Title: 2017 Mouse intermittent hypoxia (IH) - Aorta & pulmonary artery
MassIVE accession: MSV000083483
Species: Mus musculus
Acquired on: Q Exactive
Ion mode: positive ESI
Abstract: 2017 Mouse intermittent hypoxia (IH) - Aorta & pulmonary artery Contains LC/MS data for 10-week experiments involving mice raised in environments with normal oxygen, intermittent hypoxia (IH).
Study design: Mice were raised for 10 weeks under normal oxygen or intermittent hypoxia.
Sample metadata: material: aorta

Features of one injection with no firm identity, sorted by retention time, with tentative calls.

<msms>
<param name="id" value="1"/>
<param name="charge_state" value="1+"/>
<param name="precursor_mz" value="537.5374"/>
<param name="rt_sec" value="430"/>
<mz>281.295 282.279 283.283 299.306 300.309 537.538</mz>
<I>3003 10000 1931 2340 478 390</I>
<annotation>"C18H37N2+" "C18H36NO+" "" "C18H39N2O+" "" "precursor"</annotation>
</msms>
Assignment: [M+H]+ of C34H68N2O2; a weak lead is N-[2-(hexadecanoylamino)ethyl]hexadecanamide, CCCCCCCCCCCCCCCC(=O)NCCNC(=O)CCCCCCCCCCCCCCC or something close to it. Confidence 0.68.
Possible structures for C34H68N2O2 [M+H]+ (probability): N-[2-(hexadecanoylamino)ethyl]hexadecanamide, CCCCCCCCCCCCCCCC(=O)NCCNC(=O)CCCCCCCCCCCCCCC, p=68%; not listed, p=32%

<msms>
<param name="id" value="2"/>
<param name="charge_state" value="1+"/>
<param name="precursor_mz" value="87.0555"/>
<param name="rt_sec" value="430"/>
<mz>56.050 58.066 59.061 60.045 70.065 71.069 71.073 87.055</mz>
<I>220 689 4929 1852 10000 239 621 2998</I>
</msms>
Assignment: C3H7N2O+; most likely C3H6N2O as [M+H]+. No structure assigned.

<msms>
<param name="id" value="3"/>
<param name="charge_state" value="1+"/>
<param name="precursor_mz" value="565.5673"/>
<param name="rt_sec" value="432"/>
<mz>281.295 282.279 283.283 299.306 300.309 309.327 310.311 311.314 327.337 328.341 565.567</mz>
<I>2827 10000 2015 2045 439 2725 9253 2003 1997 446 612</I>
<annotation>"C18H37N2+" "C18H36NO+" "" "C18H39N2O+" "" "C20H41N2+" "C20H40NO+" "" "C20H43N2O+" "" "precursor"</annotation>
</msms>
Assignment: [M+H]+ of C36H72N2O2; probably N-[2-(hexadecanoylamino)ethyl]octadecanamide, CCCCCCCCCCCCCCCCCC(=O)NCCNC(=O)CCCCCCCCCCCCCCC or a near isomer. Confidence 0.73.
Possible structures for C36H72N2O2 [M+H]+ (probability): N-[2-(hexadecanoylamino)ethyl]octadecanamide, CCCCCCCCCCCCCCCCCC(=O)NCCNC(=O)CCCCCCCCCCCCCCC, p=73%; not listed, p=27%

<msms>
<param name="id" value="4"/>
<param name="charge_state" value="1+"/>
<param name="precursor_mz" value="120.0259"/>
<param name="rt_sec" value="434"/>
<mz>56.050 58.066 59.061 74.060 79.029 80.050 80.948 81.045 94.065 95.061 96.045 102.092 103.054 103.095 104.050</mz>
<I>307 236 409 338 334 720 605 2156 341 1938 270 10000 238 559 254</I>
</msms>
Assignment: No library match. No confident formula.

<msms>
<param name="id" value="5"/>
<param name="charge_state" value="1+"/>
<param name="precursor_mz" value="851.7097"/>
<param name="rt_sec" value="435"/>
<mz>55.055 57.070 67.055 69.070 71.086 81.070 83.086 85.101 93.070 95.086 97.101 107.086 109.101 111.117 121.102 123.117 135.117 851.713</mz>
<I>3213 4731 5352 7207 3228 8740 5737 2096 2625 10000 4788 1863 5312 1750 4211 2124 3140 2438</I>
<annotation>"C4H7+" "C4H9+" "C5H7+" "C5H9+" "C5H11+" "C6H9+" "C6H11+" "C6H13+" "C7H9+" "C7H11+" "C7H13+" "C8H11+" "C8H13+" "C8H15+" "C9H13+" "C9H15+" "C10H15+" "precursor"</annotation>
</msms>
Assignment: Ion formula probably C53H96NaO6+.

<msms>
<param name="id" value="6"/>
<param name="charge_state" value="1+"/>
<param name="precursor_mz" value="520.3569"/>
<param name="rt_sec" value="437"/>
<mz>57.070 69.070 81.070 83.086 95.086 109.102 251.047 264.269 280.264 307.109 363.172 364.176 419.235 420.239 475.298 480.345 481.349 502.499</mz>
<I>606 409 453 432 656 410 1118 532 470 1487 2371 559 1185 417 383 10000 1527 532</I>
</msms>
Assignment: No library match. No confident formula. Fragments with one fitting formula: 95.086 C7H11+, 57.070 C4H9+.

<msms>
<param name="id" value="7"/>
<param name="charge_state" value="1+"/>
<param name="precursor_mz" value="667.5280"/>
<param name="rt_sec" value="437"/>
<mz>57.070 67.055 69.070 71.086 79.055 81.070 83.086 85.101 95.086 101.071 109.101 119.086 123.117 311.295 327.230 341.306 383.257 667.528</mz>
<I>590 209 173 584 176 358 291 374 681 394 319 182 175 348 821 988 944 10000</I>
<annotation>"C4H9+" "C5H7+" "C5H9+" "C5H11+" "C6H7+" "C6H9+" "C6H11+" "C6H13+" "C7H11+" "" "C8H13+" "C9H11+" "C9H15+" "C20H39O2+" "C20H32NaO2+" "C21H41O3+" "C23H36NaO3+" "precursor"</annotation>
</msms>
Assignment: C41H72NaO5+; most likely C41H72O5 as [M+Na]+. No structure assigned. Confidence 0.87.

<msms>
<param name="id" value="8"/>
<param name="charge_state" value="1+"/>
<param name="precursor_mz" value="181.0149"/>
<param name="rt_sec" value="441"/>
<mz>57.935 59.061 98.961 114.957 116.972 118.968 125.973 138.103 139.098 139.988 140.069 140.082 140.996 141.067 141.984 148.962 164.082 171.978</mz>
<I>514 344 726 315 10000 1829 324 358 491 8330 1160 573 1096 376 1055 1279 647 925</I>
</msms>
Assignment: Reads as inorganic or metal-containing ion. Confidence 0.80.

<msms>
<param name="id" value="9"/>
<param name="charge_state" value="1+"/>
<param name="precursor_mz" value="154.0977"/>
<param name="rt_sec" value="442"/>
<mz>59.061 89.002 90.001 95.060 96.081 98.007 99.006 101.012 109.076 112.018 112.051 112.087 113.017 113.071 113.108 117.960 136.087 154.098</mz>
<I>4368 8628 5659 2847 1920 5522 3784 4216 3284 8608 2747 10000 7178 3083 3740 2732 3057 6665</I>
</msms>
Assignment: Ion formula C7H12N3O+; adduct and structure open.

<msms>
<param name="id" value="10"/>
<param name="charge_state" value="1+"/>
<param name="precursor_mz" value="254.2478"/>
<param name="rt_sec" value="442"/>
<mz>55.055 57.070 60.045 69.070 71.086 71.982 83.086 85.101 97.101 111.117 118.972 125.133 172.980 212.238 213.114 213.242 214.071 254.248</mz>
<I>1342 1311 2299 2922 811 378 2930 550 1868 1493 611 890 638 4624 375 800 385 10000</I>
<annotation>"C4H7+ (loss of C12H25NO)" "C4H9+ (loss of C12H23NO)" "C2H6NO+ (loss of C14H26)" "C5H9+ (loss of C11H23NO)" "C5H11+ (loss of C11H21NO)" "" "C6H11+ (loss of C10H21NO)" "C6H13+ (loss of C10H19NO)" "C7H13+ (loss of C9H19NO)" "C8H15+ (loss of C8H17NO)" "" "C9H17+ (loss of C7H15NO)" "" "C14H30N+ (loss of C2H2O)" "" "" "" "precursor"</annotation>
</msms>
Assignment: C16H32NO+; most likely C16H31NO as [M+H]+. No structure assigned. Confidence 0.80.

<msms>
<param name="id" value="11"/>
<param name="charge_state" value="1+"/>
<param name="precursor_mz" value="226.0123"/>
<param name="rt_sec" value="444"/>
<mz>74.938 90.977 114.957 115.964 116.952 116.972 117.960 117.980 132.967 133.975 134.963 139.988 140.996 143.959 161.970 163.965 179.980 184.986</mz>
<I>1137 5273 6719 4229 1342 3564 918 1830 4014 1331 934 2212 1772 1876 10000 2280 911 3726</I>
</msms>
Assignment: Reads as inorganic or metal-containing ion. Confidence 0.80.

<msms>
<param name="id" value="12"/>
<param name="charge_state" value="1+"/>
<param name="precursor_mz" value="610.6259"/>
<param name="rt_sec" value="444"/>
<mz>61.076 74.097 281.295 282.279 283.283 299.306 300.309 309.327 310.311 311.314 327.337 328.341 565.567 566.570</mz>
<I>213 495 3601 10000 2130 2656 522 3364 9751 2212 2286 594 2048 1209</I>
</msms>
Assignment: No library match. Ranked ion formulas (unconfirmed): C38H80N3O2+ 0.81. The first would be C38H79N3O2 as [M+H]+. Assuming C38H80N3O2+: assigned ions: 565.567 C36H73N2O2+, 327.337 C20H43N2O+, 310.311 C20H40NO+, 309.327 C20H41N2+, 299.306 C18H39N2O+, 282.279 C18H36NO+, 281.295 C18H37N2+, 74.097 C4H12N+. Precursor loses C2H7N to 565.567.

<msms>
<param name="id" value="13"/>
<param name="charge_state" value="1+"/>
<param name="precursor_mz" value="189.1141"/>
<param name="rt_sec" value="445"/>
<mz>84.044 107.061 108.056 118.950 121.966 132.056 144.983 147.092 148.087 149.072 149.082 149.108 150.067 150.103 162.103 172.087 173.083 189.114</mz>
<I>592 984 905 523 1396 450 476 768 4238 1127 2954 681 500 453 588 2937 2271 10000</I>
<annotation>"" "C6H7N2+ (loss of C4H6N2)" "C5H6N3+ (loss of C5H7N)" "" "" "C7H6N3+ (loss of C3H7N)" "" "C9H11N2+ (loss of CH2N2)" "C8H10N3+ (loss of C2H3N)" "" "C7H9N4+ (loss of C3H4)" "C9H13N2+ (loss of CN2)" "" "C8H12N3+ (loss of C2HN)" "C9H12N3+ (loss of HCN)" "C10H10N3+ (loss of NH3)" "C9H9N4+ (loss of CH4)" "precursor"</annotation>
</msms>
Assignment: Ion formula probably C10H13N4+. This scan alone may not settle the call. Confidence 0.87.

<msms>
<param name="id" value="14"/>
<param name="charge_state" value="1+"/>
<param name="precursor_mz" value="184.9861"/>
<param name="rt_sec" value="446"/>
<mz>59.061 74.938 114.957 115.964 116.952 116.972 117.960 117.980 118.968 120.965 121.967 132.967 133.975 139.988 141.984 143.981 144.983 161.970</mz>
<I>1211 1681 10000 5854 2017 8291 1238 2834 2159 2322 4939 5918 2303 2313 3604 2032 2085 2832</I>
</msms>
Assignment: Reads as inorganic or metal-containing ion. Confidence 0.80.

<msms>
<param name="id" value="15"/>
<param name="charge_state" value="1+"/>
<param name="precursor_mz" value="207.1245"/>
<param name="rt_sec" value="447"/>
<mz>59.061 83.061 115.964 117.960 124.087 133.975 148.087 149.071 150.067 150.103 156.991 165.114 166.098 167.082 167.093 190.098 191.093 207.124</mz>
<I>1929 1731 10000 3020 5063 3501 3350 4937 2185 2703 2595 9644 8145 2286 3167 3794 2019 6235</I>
<annotation>"C2H7N2+ (loss of C8H8N2O)" "C4H7N2+ (loss of C6H8N2O)" "" "" "C6H10N3+ (loss of C4H5NO)" "" "C8H10N3+ (loss of C2H5NO)" "C8H9N2O+ (loss of C2H6N2)" "C7H8N3O+ (loss of C3H7N)" "C8H12N3+ (loss of C2H3NO)" "" "C8H13N4+ (loss of C2H2O)" "C8H12N3O+ (loss of C2H3N)" "" "C7H11N4O+ (loss of C3H4)" "C10H12N3O+ (loss of NH3)" "C9H11N4O+ (loss of CH4)" "precursor"</annotation>
</msms>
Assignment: Ion formula C10H15N4O+; adduct and structure open. This ion alone may not settle the call. Confidence 0.97.

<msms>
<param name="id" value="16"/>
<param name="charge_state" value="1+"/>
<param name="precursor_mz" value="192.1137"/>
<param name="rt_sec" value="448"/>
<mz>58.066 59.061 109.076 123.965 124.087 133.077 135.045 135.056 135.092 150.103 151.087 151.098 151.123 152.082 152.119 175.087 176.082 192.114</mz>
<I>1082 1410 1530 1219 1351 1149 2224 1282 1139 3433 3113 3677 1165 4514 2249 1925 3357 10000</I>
<annotation>"C3H8N+ (loss of C7H6N2O)" "C2H7N2+ (loss of C8H7NO)" "C6H9N2+ (loss of C4H5NO)" "" "C6H10N3+ (loss of C4H4O)" "C8H9N2+ (loss of C2H5NO)" "" "C7H7N2O+ (loss of C3H7N)" "C8H11N2+ (loss of C2H3NO)" "C8H12N3+ (loss of C2H2O)" "C8H11N2O+ (loss of C2H3N)" "" "" "C7H10N3O+ (loss of C3H4)" "" "C10H11N2O+ (loss of NH3)" "C9H10N3O+ (loss of CH4)" "precursor"</annotation>
</msms>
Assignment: Ion formula probably C10H14N3O+. This scan alone may not settle the call. Confidence 0.88.

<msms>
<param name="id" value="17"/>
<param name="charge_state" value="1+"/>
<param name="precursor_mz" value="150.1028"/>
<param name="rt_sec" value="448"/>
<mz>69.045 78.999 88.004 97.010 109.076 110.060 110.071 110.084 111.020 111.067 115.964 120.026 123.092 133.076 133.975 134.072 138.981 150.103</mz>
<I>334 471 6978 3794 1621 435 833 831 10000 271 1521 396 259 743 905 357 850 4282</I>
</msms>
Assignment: Ion formula probably C8H12N3+. Possibly formed in the source. Much of the strong signal is not assigned to this ion.

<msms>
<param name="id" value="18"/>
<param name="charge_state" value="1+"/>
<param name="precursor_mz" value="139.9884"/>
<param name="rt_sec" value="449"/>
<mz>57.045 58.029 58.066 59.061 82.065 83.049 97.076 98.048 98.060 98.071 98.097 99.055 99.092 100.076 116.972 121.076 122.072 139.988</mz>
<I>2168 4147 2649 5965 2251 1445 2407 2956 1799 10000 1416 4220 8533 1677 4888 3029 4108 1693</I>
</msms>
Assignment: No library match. No confident formula.

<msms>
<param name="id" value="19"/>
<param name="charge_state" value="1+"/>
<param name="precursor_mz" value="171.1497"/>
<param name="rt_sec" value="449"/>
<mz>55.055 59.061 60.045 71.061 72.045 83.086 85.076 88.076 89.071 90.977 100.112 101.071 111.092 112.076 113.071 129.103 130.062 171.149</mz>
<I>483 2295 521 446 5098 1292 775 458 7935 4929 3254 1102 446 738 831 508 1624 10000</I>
<annotation>"C4H7+ (loss of C5H12N2O)" "C2H7N2+ (loss of C7H12O)" "C2H6NO+ (loss of C7H13N)" "C3H7N2+ (loss of C6H12O)" "C3H6NO+ (loss of C6H13N)" "C6H11+ (loss of C3H8N2O)" "C4H9N2+ (loss of C5H10O)" "C4H10NO+ (loss of C5H9N)" "C3H9N2O+ (loss of C6H10)" "" "C6H14N+ (loss of C3H5NO)" "C4H9N2O+ (loss of C5H10)" "C6H11N2+ (loss of C3H8O)" "C6H10NO+ (loss of C3H9N)" "C5H9N2O+ (loss of C4H10)" "C6H13N2O+ (loss of C3H6)" "" "precursor"</annotation>
</msms>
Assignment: C9H19N2O+; most likely C9H18N2O as [M+H]+. No structure assigned. Confidence 0.82.
Possible structures for C9H18N2O [M+H]+ (probability): 3-amino-N-cyclohexylpropanamide, NCCC(=O)NC1CCCCC1, p=6%; 3-Cyclohexyl-1,1-dimethylurea, CN(C)C(=O)NC1CCCCC1, p=6%; not listed, p=88%

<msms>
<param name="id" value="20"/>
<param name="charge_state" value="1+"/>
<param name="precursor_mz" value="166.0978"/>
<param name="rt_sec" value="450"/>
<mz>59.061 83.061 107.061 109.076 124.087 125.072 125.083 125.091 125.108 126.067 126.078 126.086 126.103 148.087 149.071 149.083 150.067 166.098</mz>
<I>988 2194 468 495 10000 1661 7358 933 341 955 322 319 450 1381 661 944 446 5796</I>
<annotation>"C2H7N2+ (loss of C6H5NO)" "C4H7N2+ (loss of C4H5NO)" "C6H7N2+ (loss of C2H5NO)" "C6H9N2+ (loss of C2H3NO)" "C6H10N3+ (loss of C2H2O)" "C6H9N2O+ (loss of C2H3N)" "" "" "" "C5H8N3O+ (loss of C3H4)" "" "" "" "C8H10N3+ (loss of H2O)" "C8H9N2O+ (loss of NH3)" "" "C7H8N3O+ (loss of CH4)" "precursor"</annotation>
</msms>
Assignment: C8H12N3O+; most likely C8H11N3O as [M+H]+. No structure assigned. Confidence 0.88.
Possible structures for C8H11N3O [M+H]+ (probability): N-(2,5-dimethylpyrimidin-4-yl)acetamide, CC(=O)Nc1nc(C)ncc1C (in silico), p=9%; CC(=O)Nc1cnc(C)nc1C (in silico), p=4%; CC(=O)Nc1nc(C)cnc1C (in silico), p=4%; not listed, p=83%

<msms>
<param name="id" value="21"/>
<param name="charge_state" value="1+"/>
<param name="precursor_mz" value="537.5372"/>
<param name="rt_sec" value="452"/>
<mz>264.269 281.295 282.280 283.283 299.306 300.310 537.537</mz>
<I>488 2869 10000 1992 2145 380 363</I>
<annotation>"C18H34N+" "C18H37N2+" "C18H36NO+" "" "C18H39N2O+" "" "precursor"</annotation>
</msms>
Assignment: [M+H]+ of C34H68N2O2; a weak lead is N-[2-(hexadecanoylamino)ethyl]hexadecanamide, CCCCCCCCCCCCCCCC(=O)NCCNC(=O)CCCCCCCCCCCCCCC or something close to it. Likely class: Fatty Acyls. Confidence 0.68.
Possible structures for C34H68N2O2 [M+H]+ (probability): N-[2-(hexadecanoylamino)ethyl]hexadecanamide, CCCCCCCCCCCCCCCC(=O)NCCNC(=O)CCCCCCCCCCCCCCC, p=68%; not listed, p=32%

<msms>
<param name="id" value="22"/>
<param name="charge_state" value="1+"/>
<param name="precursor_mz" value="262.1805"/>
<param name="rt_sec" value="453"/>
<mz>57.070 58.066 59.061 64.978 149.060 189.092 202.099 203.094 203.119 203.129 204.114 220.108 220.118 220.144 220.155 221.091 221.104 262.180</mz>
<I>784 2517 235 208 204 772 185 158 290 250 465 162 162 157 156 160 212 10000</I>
<annotation>"C4H9+" "C3H8N+" "" "" "C9H9O2+ (loss of C7H15N)" "C12H13O2+ (loss of C4H11N)" "" "" "" "" "" "" "" "" "" "" "" "precursor"</annotation>
</msms>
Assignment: C16H24NO2+; most likely C16H23NO2 as [M+H]+. No structure assigned. Confidence 0.87.
Possible structures for C16H25NO3 [M+H-H2O]+ (probability): Axomadol, COc1cccc(C2(O)CC(O)CCC2CN(C)C)c1, p=15%; not listed, p=85%

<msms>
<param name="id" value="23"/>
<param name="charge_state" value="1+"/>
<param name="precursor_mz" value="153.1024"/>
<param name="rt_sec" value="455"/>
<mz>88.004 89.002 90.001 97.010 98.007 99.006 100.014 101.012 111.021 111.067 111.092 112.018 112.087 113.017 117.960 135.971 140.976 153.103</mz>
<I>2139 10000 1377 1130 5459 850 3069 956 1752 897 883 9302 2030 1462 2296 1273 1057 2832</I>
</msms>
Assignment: Ion formula probably C8H13N2O+. This scan alone may not settle the call. Much of the strong signal is not assigned to this ion.

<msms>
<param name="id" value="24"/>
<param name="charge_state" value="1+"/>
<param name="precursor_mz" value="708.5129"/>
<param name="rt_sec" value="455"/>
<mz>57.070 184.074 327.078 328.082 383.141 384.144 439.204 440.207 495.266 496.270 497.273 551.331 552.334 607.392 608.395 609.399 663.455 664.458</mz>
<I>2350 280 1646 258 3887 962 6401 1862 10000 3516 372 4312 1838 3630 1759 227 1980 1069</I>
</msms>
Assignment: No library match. No confident formula. Precursor loses C2H7N to 663.455. Fragments with one fitting formula: 57.070 C4H9+.

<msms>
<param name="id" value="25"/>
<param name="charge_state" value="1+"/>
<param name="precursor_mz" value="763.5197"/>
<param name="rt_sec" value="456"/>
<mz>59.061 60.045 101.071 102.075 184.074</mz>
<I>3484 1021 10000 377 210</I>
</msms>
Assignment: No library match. No confident formula. Fragments with one fitting formula: 101.071 C4H9N2O+, 60.045 C2H6NO+, 59.061 C2H7N2+.
